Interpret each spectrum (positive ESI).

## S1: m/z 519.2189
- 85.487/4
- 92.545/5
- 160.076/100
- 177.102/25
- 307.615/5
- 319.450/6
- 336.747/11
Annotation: Composition C25H36NaO10+; not identified further. This ion alone may not settle the call. Some main peaks are unassigned, so the spectrum may be mixed. It comes off at 1.9 min.

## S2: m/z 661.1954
- 63.902/4
- 336.735/13
- 336.771/12
- 440.957/6
- 499.142/100 <C20H28NaO13+>
- 661.192/19 <C26H38NaO18+ precursor>
Annotation: Tentative composition C26H38NaO18+. (p = 0.59). It comes off at 1.9 min.

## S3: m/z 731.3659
- 177.055/47 <C10H9O3+>
- 204.102/29 <C12H14NO2+>
- 207.065/19 <C11H11O4+>
- 264.122/75 <C14H18NO4+>
- 275.175/80 <C16H23N2O2+>
- 335.196/77 <C18H27N2O4+>
- 525.308/19
- 537.308/22
- 555.320/37
- 731.364/100 <C40H51N4O9+ precursor>
Annotation: C40H51N4O9+; most likely C40H50N4O9 as [M+H]+. No structure assigned. Likely class: Cinnamic acids and derivatives. This scan alone may not settle the call. (p = 0.89). It comes off at 4.9 min.
Ranked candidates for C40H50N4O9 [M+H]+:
  COc1cc(C=CC(=O)NCCCNCCCCN(CCCNC(=O)C=Cc2ccc(O)c(OC)c2)C(=O)C=Cc2ccc(O)c(OC)c2)ccc1O (in silico), p=0.17
  other, p=0.83

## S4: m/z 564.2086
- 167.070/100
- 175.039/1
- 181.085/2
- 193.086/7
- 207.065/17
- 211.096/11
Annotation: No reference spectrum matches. Formula candidates: C27H34NO12+ 0.77. Top candidate: [M+NH4]+ of C27H30O12. Under C27H34NO12+: main product ions: 211.096 C11H15O4+, 207.065 C11H11O4+, 193.086 C11H13O3+, 167.070 C9H11O3+. It comes off at 5.2 min.

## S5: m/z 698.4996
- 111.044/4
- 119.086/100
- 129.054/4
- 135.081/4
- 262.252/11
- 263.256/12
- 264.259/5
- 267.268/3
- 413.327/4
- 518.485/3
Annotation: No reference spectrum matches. Formula candidates: C42H68NO7+ 0.63. Top candidate: [M+H]+ of C42H67NO7. Under C42H68NO7+: assigned ions: 413.327 C24H45O5+, 262.252 C18H32N+, 119.086 C9H11+. It comes off at 8.1 min.

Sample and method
Species: Goeppertia ornata
Mass spectrometer: Orbitrap Fusion
Setting: botanical garden, adult live plants
Material: stem
Title: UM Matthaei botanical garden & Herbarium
Tags: Plant peptides
Accession: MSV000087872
